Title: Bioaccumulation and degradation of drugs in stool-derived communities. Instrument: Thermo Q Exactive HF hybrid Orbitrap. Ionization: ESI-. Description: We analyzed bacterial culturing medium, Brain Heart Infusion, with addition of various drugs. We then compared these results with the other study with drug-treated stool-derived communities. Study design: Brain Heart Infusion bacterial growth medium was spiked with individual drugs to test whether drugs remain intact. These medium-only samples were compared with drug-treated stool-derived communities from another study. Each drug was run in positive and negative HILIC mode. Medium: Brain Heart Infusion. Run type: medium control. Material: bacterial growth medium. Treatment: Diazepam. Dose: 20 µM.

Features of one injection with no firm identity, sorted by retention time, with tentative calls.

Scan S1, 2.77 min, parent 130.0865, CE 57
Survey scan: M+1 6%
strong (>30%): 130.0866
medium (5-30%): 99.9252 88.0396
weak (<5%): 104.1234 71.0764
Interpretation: Tentative composition C6H12NO2-.

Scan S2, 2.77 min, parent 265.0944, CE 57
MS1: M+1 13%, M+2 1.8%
strong (>30%): 265.0944 [C11H13N4O4- (precursor)] 127.0505 [C5H7N2O2-]
medium (5-30%): 221.1040 [C10H13N4O2- (CO2 lost)] 203.0926 [C10H11N4O- (CH2O3 lost)] 154.0617 [C6H8N3O2-] 128.0343 [C5H6NO3-] 110.0715 [C5H8N3-] 109.0399 [C5H5N2O-] 93.0448 [C5H5N2-] 82.0290 [C4H4NO-] 81.0449 [C4H5N2-]
weak (<5%): 247.0846 206.7565 198.0489 169.1349 167.0456 [C7H7N2O3- (C4H6N2O lost)] 139.0509 [C6H7N2O2-] 132.0558 [C7H6N3-] 110.0241 [C5H4NO2-] 80.0370 67.0291 [C3H3N2-] 64.0505
Interpretation: [M-H]- of C11H14N4O4; probably O=C1CCC(C(=O)NC(Cc2cnc[nH]2)C(=O)O)N1 or a near isomer. Class: Carboxylic acids and derivatives. Confidence 0.71.
Chance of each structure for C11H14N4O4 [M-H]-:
O=C1CCC(C(=O)NC(Cc2cnc[nH]2)C(=O)O)N1 (0.71)
other (0.29)

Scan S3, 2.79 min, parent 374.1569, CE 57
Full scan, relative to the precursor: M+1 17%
strong (>30%): 374.1569 [C15H24N3O8- (precursor)] 356.1456 [C15H22N3O7- (H2O lost)] 315.7133 164.8374 145.0611 [C5H9N2O3-] 109.0160
Interpretation: Likely formula C15H25N3O8 ([M-H]-, ion C15H24N3O8-). A better scan would help confirm this. Confidence 0.90.
Chance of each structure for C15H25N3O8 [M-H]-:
Glu-Asp-Ile, CCC(C)C(NC(=O)C(CC(=O)O)NC(=O)C(N)CCC(=O)O)C(=O)O (0.05)
Glu-Asp-Leu, CC(C)CC(NC(=O)C(CC(=O)O)NC(=O)C(N)CCC(=O)O)C(=O)O (0.05)
other (0.90)

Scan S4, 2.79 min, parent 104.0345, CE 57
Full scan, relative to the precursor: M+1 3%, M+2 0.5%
strong (>30%): 104.0344 [C3H6NO3- (precursor)] 74.0238 [C2H4NO2- (CH2O lost)] 72.0082 [C2H2NO2- (CH4O lost)]
Interpretation: Tentative composition C3H6NO3-. Confidence 0.72.

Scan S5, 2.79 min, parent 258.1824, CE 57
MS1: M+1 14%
strong (>30%): 258.1823 [C12H24N3O3- (precursor)]
medium (5-30%): 214.1917 [C11H24N3O- (CO2 lost)] 130.0865 [C6H12NO2-]
weak (<5%): 197.1641 [C11H21N2O- (CH3NO2 lost)] 149.9647 144.1135 [C6H14N3O-] 143.9822 97.0760 [C5H9N2-] 50.0567
Interpretation: [M-H]- of C12H25N3O3; probably H-Lys-Leu-OH, CC(C)CC(NC(=O)C(N)CCCCN)C(=O)O or a near isomer. Class: Carboxylic acids and derivatives. Confidence 0.72.
Chance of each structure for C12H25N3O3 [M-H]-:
H-Lys-Leu-OH, CC(C)CC(NC(=O)C(N)CCCCN)C(=O)O (0.38)
Lysyl-Isoleucine, CCC(C)C(NC(=O)C(N)CCCCN)C(=O)O (0.14)
other (0.48)

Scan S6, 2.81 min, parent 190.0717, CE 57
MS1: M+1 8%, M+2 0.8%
strong (>30%): 190.0717 [C7H12NO5- (precursor)] 146.0452 [C5H8NO4- (C2H4O lost)] 102.0552 [C4H8NO2- (C3H4O3 lost)]
medium (5-30%): 128.0709 [C6H10NO2- (CH2O3 lost)] 118.0504 [C4H8NO3- (C3H4O2 lost)] 74.0238 [C2H4NO2-]
weak (<5%): 145.0613 128.0347 100.0396 88.0395 [C3H6NO2-] 73.0286 72.0083
Interpretation: [M-H]- of C7H13NO5; best candidate, uncertain: N-lactoylthreonine, CC(O)C(=O)NC(C(=O)O)C(C)O. Class: Carboxylic acids and derivatives. Confidence 0.65.
Chance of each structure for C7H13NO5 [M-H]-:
N-lactoylthreonine, CC(O)C(=O)NC(C(=O)O)C(C)O (0.65)
other (0.35)

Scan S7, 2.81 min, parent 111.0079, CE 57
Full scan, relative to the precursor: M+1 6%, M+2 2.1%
strong (>30%): 111.0079 [C5H3O3- (precursor)]
medium (5-30%): 67.0181 [C4H3O- (CO2 lost)]
weak (<5%): 97.9018
Interpretation: Likely formula C5H4O3 ([M-H]-, ion C5H3O3-). A better scan would help confirm this. Confidence 0.84.
Chance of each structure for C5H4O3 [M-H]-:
3-Furoic acid, O=C(O)c1ccoc1 (0.32)
2-Furoic acid, O=C(O)c1ccco1 (0.06)
4-hydroxy-5-methylidenefuran-2-one, C=C1OC(=O)C=C1O (0.04)
other (0.58)

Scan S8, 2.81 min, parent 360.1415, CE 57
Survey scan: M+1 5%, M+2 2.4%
strong (>30%): 360.1413 [C14H22N3O8- (precursor)] 342.1305 [C14H20N3O7- (H2O lost)] 325.1048 128.0345 [C5H6NO3-]
medium (5-30%): 343.1169 245.1126 [C10H17N2O5-] 231.0998 227.1025 [C10H15N2O4-] 213.0876 [C9H13N2O4-] 152.0711 [C8H10NO2-] 151.0876 [C8H11N2O-] 146.0453 [C5H8NO4-] 133.8750 126.0549 [C6H8NO2-] 116.0710 [C5H10NO2-] 113.0350 [C4H5N2O2-] 109.0160 102.0552 [C4H8NO2-] 96.0085 [C4H2NO2-] 82.0292 [C4H4NO-]
Interpretation: Tentatively Asp-Val-Glu, CC(C)C(NC(=O)C(N)CC(=O)O)C(=O)NC(CCC(=O)O)C(=O)O or a related isomer (C14H23N3O8, [M-H]-). Class: Polypeptides. Confidence 0.70.
Chance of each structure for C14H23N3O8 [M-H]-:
Asp-Val-Glu, CC(C)C(NC(=O)C(N)CC(=O)O)C(=O)NC(CCC(=O)O)C(=O)O (0.70)
other (0.30)

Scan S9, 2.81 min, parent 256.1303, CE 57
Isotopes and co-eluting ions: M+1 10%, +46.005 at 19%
strong (>30%): 256.1302 [C11H18N3O4- (precursor)] 212.1402 [C10H18N3O2- (CO2 lost)]
medium (5-30%): 156.1133 [C7H14N3O-] 145.0979 [C6H13N2O2-] 84.0445 [C4H6NO-] 82.0290 [C4H4NO-]
weak (<5%): 134.8363 127.0506 [C5H7N2O2-] 77.9060
Interpretation: [M-H]- of C11H19N3O4; probably PyroGlu-Lys, NCCCCC(NC(=O)C1CCC(=O)N1)C(=O)O or a near isomer. Class: Carboxylic acids and derivatives. Confidence 0.70.
Chance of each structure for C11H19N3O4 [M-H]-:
PyroGlu-Lys, NCCCCC(NC(=O)C1CCC(=O)N1)C(=O)O (0.70)
other (0.30)

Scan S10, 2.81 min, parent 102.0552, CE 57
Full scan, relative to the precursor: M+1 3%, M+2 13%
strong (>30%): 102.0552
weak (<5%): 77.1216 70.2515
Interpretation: Tentative composition C4H8NO2-. Possibly formed in the source.

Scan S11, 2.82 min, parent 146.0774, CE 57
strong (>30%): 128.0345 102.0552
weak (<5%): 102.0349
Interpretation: No confident match or formula. The spectrum may be mixed.

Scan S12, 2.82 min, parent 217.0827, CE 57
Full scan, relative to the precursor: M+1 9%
strong (>30%): 217.0827 [C8H13N2O5- (precursor)] 199.0721 [C8H11N2O4- (H2O lost)] 88.0395 [C3H6NO2-]
medium (5-30%): 173.0926 [C7H13N2O3- (CO2 lost)] 155.0820 [C7H11N2O2- (CH2O3 lost)] 129.1026 [C6H13N2O- (C2O4 lost)] 128.0344 [C5H6NO3- (C3H7NO2 lost)] 102.0553 [C4H8NO2-] 87.0555 [C3H7N2O-]
weak (<5%): 127.0507 112.0759 [C6H10NO-] 101.0709 100.0392 99.0557 84.0441 82.0288 59.0128
Interpretation: [M-H]- of C8H14N2O5; probably Alanine glutamate, CC(N)C(=O)NC(CCC(=O)O)C(=O)O or a near isomer. Class: Carboxylic acids and derivatives. Confidence 0.76.
Chance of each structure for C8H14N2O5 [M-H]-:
Alanine glutamate, CC(N)C(=O)NC(CCC(=O)O)C(=O)O (0.76)
other (0.24)

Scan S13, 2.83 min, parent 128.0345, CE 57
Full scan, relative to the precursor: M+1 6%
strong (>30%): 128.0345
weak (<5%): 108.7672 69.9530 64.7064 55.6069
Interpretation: Ion formula C5H6NO3-; adduct and structure open. This ion alone may not settle the call.

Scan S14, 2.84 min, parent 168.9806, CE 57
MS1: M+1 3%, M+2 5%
strong (>30%): 168.9806 [C3H5O6S- (precursor)] 150.9699 [C3H3O5S- (H2O lost)] 80.9643 [HO3S- (C3H4O3 lost)] 71.0129 [C3H3O2- (H2O4S lost)]
weak (<5%): 87.0077 79.9566 78.9580
Interpretation: Likely 3-sulfolactic acid, O=C(O)C(O)CS(=O)(=O)O (C3H6O6S, [M-H]-). Confidence 0.77.
Chance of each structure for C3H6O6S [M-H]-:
3-sulfolactic acid, O=C(O)C(O)CS(=O)(=O)O (0.77)
other (0.23)

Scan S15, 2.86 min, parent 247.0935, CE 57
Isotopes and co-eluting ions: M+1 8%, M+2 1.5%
strong (>30%): 247.0936 [C9H15N2O6- (precursor)] 128.0345 [C5H6NO3-] 102.0552 [C4H8NO2-]
medium (5-30%): 229.0825 [C9H13N2O5- (H2O lost)] 203.0669 [C7H11N2O5- (C2H4O lost)] 185.0561 [C7H9N2O4- (C2H6O2 lost)] 159.0771 [C6H11N2O3- (C3H4O3 lost)] 146.0448 [C5H8NO4-] 141.0664 [C6H9N2O2-] 118.0501 [C4H8NO3-] 115.0869 [C5H11N2O-] 74.0239 [C2H4NO2-] 73.0399 [C2H5N2O-]
weak (<5%): 206.7589 203.1030 [C8H15N2O4- (CO2 lost)] 102.0351 84.0444 [C4H6NO-] 72.0082 [C2H2NO2-]
Interpretation: Tentatively Thr-Glu, CC(O)C(N)C(=O)NC(CCC(=O)O)C(=O)O or a related isomer (C9H16N2O6, [M-H]-). Class: Carboxylic acids and derivatives. Confidence 0.66.
Chance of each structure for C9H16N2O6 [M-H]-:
Thr-Glu, CC(O)C(N)C(=O)NC(CCC(=O)O)C(=O)O (0.66)
other (0.34)

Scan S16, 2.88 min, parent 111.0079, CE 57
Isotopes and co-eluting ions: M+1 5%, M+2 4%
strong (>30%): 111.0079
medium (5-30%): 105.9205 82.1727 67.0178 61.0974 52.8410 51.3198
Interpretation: Ion formula C5H3O3-; adduct and structure open. A better scan would help confirm this.

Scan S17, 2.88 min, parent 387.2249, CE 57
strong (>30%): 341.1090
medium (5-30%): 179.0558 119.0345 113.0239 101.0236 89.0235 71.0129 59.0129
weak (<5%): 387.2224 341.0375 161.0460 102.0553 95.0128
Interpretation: Likely magnesium adduct ion: MgC15H38NO6Cl-. Confidence 0.51. The spectrum may be mixed.

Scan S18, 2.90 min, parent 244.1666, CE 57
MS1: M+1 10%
strong (>30%): 244.1665 [C11H22N3O3- (precursor)]
medium (5-30%): 200.1759 [C10H22N3O- (CO2 lost)] 116.0708 [C5H10NO2-]
weak (<5%): 183.1476 [C10H19N2O- (CH3NO2 lost)] 99.9440 97.0758 [C5H9N2-] 79.9259 59.0650
Interpretation: Tentatively Lysylvaline, CC(C)C(NC(=O)C(N)CCCCN)C(=O)O or a related isomer (C11H23N3O3, [M-H]-). Class: Carboxylic acids and derivatives. Confidence 0.66.
Chance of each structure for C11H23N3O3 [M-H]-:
Lysylvaline, CC(C)C(NC(=O)C(N)CCCCN)C(=O)O (0.66)
other (0.34)

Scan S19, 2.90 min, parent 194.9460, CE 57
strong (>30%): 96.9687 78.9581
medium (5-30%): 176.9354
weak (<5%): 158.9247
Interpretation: Likely inorganic or metal-containing ion. Confidence 0.80.

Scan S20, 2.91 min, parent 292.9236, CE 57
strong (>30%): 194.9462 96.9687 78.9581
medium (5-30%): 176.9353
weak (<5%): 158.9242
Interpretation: Likely inorganic or metal-containing ion. Confidence 0.80.

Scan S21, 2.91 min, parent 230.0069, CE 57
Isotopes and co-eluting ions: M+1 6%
strong (>30%): 132.0295 [C4H6NO4- (H3PO4 lost)] 88.0397 [C3H6NO2-]
medium (5-30%): 157.8426 115.0024 [C4H3O4-] 107.0035 85.9794
Interpretation: Likely formula C4H10NO8P ([M-H]-, ion C4H9NO8P-). Class: Carboxylic acids and derivatives. Confidence 0.86.
Chance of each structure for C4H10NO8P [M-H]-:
2-amino-3,4-dihydroxy-4-phosphonooxybutanoic acid, NC(C(=O)O)C(O)C(O)OP(=O)(O)O (0.28)
NC(CC(O)(O)OP(=O)(O)O)C(=O)O (in silico) (0.08)
other (0.64)

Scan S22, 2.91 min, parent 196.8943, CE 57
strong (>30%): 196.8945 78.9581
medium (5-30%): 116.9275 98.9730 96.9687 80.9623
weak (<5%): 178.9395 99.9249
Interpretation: Likely inorganic or metal-containing ion. Confidence 0.80.
